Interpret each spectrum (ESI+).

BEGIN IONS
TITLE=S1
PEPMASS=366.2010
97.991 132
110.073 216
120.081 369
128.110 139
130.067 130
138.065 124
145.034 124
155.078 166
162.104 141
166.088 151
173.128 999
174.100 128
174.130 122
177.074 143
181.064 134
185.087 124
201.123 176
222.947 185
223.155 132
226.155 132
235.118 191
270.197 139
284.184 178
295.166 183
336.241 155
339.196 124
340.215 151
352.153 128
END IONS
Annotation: Tentative composition C18H28N3O5+. Confidence 0.58. Retention time: 3.9 min.
Chance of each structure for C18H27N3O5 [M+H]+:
14% Ser-Leu-Phe, CC(C)CC(NC(=O)C(N)CO)C(=O)NC(Cc1ccccc1)C(=O)O
6% Leu-Ser-Phe, CC(C)CC(N)C(=O)NC(CO)C(=O)NC(Cc1ccccc1)C(=O)O
3% Thr-Val-Phe, CC(C)C(NC(=O)C(N)C(C)O)C(=O)NC(Cc1ccccc1)C(=O)O
3% Ser-Ile-Phe, CCC(C)C(NC(=O)C(N)CO)C(=O)NC(Cc1ccccc1)C(=O)O
74% not listed
Peaks:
295.166 = C18H21N3O+•
284.184 = C15H26NO4+ (loss of C3H2N2O)
270.197 = C17H24N3+ (loss of CH4O5)
235.118 = C13H17NO3+•
226.155 = C11H20N3O2+ (loss of C7H8O3)
223.155 = C10H23O5+ (loss of C8H5N3)
201.123 = C9H17N2O3+ (loss of C9H11NO2)
181.064 = C13H9O+ (loss of C5H19N3O4)
173.128 = C8H17N2O2+ (loss of C10H11NO3)
162.104 = C11H14O+•
138.065 = C6H8N3O+
120.081 = C8H10N+

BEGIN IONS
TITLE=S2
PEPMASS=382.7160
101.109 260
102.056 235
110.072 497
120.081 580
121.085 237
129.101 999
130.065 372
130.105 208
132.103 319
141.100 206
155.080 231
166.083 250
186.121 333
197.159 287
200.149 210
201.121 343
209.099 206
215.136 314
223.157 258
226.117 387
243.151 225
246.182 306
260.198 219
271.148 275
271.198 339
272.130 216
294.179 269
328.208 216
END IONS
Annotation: By mass alone: 130.065 C9H8N+, 120.081 C8H10N+. Often a marker: 130.065 (indole methylene), 120.081 (phenylalanine immonium); isomers are possible. No formula scored well. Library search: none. Retention time: 4.1 min.

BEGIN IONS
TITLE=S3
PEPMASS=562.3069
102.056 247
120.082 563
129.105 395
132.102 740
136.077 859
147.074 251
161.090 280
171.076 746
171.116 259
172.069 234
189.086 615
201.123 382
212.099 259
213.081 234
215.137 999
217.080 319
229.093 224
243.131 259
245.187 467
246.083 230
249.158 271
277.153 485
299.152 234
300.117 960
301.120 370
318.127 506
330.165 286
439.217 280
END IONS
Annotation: By mass alone: 171.116 C13H15+, 161.090 C6H13N2O3+. No formula scored well. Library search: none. Retention time: 3.7 min.

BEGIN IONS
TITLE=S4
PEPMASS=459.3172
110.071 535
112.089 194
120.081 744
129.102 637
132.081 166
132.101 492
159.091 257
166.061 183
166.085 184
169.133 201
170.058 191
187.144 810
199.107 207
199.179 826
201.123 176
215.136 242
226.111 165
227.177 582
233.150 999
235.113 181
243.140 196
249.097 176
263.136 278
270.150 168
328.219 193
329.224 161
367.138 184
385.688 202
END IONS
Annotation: By mass alone: 159.091 C10H11N2+, 132.081 C9H10N+, 120.081 C8H10N+. Often a marker: 159.091 (tryptophan immonium), 120.081 (phenylalanine immonium); isomers are possible. No formula scored well. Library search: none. Retention time: 4.1 min.

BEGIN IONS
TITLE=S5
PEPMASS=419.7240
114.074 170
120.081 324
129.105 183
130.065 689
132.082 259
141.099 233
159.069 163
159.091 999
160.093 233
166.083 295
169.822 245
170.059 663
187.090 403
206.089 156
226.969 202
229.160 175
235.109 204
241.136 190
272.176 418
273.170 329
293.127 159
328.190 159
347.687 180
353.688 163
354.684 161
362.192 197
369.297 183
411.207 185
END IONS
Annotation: By mass alone: 159.091 C10H11N2+, 130.065 C9H8N+, 120.081 C8H10N+. Often a marker: 159.091 (tryptophan immonium), 130.065 (indole methylene), 120.081 (phenylalanine immonium); isomers are possible. No formula scored well. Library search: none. Retention time: 4.5 min.

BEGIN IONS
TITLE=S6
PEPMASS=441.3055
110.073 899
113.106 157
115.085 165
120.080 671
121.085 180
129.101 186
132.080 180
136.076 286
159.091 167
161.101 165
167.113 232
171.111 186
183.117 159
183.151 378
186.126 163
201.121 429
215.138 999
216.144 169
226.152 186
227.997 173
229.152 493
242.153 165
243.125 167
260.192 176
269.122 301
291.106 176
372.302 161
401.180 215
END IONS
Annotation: By mass alone: 136.076 C8H10NO+, 120.080 C8H10N+, 113.106 C6H13N2+. Often a marker: 136.076 (tyrosine immonium), 120.080 (phenylalanine immonium); isomers are possible. No formula scored well. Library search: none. Retention time: 3.7 min.

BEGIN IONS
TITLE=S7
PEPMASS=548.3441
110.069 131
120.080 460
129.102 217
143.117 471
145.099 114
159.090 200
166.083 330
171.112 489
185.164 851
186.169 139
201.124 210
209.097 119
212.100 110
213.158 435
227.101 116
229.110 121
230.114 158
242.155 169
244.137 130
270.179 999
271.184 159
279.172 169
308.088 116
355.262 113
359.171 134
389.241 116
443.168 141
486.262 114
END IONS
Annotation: Tentative composition C28H46N5O6+. A better scan would help confirm this. Confidence 0.69. Retention time: 4.5 min.
Peaks:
359.171 = C18H23N4O4+ (loss of C10H23NO2)
355.262 = C24H35O2+ (loss of C4H11N5O4)
308.088 = C13H14N3O6+
270.179 = C13H24N3O3+
242.155 = C16H20NO+
229.110 = C14H15NO2+•
227.101 = C10H15N2O4+
209.097 = C15H13O+
201.124 = C9H17N2O3+
185.164 = C10H21N2O+
171.112 = C8H15N2O2+
166.083 = C4H12N3O4+
159.090 = C10H11N2+
143.117 = C7H15N2O+
129.102 = C6H13N2O+
120.080 = C8H10N+

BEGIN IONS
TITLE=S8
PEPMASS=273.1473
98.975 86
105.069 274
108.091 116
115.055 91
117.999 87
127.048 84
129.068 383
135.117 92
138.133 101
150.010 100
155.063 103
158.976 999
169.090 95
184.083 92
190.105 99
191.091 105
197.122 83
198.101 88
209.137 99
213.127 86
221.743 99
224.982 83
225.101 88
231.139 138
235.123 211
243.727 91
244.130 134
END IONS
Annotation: Tentative composition C17H21O3+. Much of the strong signal is not assigned to this ion. Retention time: 5.1 min.

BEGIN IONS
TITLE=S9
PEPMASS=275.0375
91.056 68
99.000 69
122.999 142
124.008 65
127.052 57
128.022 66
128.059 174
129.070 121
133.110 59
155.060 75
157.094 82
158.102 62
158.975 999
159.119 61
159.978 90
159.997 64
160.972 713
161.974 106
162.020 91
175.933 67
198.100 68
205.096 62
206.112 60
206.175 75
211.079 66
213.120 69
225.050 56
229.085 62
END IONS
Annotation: By mass alone: 129.070 C10H9+. No formula scored well. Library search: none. Retention time: 5.1 min.

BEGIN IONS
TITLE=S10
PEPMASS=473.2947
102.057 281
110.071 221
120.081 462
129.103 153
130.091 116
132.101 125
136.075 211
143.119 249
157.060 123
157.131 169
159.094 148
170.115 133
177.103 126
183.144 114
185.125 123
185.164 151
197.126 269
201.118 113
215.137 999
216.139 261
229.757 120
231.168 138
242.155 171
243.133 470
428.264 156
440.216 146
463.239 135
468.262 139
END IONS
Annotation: By mass alone: 143.119 C7H15N2O+, 120.081 C8H10N+. Often a marker: 120.081 (phenylalanine immonium); isomers are possible. No formula scored well. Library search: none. Retention time: 4.0 min.

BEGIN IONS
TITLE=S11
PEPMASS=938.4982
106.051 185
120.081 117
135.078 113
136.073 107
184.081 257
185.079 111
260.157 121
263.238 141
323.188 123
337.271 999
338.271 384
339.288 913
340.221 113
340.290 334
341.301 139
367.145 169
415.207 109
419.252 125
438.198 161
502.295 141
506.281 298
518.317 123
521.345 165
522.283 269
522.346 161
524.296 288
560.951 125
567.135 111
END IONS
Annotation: By mass alone: 120.081 C8H10N+. No formula scored well. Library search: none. Retention time: 6.1 min.

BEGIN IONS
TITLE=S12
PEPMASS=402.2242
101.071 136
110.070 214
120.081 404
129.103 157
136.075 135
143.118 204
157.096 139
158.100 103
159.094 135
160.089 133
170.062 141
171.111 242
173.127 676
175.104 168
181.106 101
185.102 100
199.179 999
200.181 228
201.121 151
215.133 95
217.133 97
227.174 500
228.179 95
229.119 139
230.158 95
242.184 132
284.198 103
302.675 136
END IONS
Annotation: By mass alone: 143.118 C7H15N2O+, 120.081 C8H10N+, 101.071 C4H9N2O+. Often a marker: 120.081 (phenylalanine immonium); isomers are possible. No formula scored well. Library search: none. Retention time: 3.7 min.

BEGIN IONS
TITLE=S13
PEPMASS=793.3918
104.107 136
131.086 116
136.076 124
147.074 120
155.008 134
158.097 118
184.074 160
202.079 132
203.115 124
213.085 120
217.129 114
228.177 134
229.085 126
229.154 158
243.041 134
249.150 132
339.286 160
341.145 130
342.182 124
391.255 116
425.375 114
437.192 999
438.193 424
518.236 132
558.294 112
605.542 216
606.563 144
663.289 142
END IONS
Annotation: By mass alone: 158.097 C11H12N+, 136.076 C8H10NO+, 131.086 C10H11+, 104.107 C5H14NO+. No formula scored well. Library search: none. Retention time: 6.1 min.

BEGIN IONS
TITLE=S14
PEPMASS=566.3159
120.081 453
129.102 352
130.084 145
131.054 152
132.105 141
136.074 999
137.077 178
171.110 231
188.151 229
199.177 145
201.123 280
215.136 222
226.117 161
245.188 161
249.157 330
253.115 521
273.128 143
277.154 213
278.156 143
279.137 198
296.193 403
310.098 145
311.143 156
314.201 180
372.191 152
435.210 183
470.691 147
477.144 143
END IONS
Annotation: By mass alone: 120.081 C8H10N+. Often a marker: 120.081 (phenylalanine immonium); isomers are possible. No formula scored well. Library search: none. Retention time: 3.9 min.

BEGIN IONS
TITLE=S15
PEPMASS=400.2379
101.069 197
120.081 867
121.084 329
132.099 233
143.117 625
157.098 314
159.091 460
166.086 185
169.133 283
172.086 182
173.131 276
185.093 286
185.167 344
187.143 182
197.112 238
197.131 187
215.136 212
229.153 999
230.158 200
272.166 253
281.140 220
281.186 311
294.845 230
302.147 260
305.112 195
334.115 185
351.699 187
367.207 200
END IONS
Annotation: By mass alone: 159.091 C10H11N2+, 120.081 C8H10N+. Often a marker: 159.091 (tryptophan immonium), 120.081 (phenylalanine immonium); isomers are possible. No formula scored well. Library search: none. Retention time: 3.8 min.

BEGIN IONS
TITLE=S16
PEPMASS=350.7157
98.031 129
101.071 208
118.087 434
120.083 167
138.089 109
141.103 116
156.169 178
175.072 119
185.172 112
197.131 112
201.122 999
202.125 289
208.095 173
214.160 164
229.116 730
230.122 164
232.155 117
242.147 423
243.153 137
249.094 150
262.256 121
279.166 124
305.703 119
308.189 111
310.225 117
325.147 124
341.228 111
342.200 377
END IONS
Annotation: By mass alone: 118.087 C5H12NO2+, 101.071 C4H9N2O+. No formula scored well. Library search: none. Retention time: 4.6 min.

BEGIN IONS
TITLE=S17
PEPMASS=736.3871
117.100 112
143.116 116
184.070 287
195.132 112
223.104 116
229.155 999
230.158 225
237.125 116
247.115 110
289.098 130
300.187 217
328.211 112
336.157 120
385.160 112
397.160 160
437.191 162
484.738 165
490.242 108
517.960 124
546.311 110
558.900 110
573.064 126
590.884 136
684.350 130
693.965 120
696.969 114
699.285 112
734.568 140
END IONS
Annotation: No formula scored well. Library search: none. Retention time: 4.9 min.

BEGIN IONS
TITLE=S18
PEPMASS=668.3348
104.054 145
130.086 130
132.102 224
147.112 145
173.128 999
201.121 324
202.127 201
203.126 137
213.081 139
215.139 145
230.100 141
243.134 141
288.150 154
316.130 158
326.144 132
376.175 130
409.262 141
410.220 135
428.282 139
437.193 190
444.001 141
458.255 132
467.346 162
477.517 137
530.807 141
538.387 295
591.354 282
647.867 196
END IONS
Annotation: By mass alone: 130.086 C6H12NO2+. No formula scored well. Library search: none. Retention time: 4.7 min.

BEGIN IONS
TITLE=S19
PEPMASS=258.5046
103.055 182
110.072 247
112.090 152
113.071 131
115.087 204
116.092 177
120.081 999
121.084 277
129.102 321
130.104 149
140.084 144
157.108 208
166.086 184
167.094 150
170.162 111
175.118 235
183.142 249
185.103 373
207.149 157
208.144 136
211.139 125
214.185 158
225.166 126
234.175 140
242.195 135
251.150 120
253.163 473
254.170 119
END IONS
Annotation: No formula scored well. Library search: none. Retention time: 3.7 min.

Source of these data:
Sample origin: Homo sapiens
MS platform: maXis
Run details: material: cystic fibrosis sputum; clinical group: cystic fibrosis; treatment: uncultured sputum
Title: WinCF pH Experiment Dec 2015
